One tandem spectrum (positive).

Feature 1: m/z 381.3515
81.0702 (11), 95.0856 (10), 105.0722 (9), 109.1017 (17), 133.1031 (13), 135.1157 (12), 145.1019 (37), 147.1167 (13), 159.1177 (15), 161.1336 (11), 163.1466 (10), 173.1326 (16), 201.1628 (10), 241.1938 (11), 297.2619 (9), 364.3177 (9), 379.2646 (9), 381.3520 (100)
Ion formula probably C28H45+. Confidence 0.67. RT = 7.0 min.
Possible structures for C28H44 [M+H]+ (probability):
  0.19 C=C(CCC(C)C1CCC2C3CC=C4C=CCCC4(C)C3CCC12C)C(C)C
  0.08 CC(C)C(C)C=CC(C)C1CCC2C3=CCC4CC=CCC4(C)C3CCC21C
  0.07 CC(C)C(C)C=CC(C)C1CCC2C3CC=C4C=CCCC4(C)C3CCC12C
  0.66 other
Assigned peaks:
  81.0702 = C6H9+
  95.0856 = C7H11+
  109.1017 = C8H13+
  135.1157 = C10H15+
  145.1019 = C11H13+
  147.1167 = C11H15+
  159.1177 = C12H15+
  161.1336 = C12H17+
  173.1326 = C13H17+
  201.1628 = C15H21+
  241.1938 = C18H25+
  381.3520 = C28H45+ precursor

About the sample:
Source: Homo sapiens
MS platform: maXis (Bruker Daltonics maXis series)
Preparation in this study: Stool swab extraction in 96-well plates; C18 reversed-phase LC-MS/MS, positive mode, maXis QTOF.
Material: human stool
Project: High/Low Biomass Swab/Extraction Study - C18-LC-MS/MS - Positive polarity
Keywords: HighBiomass, LowBiomass
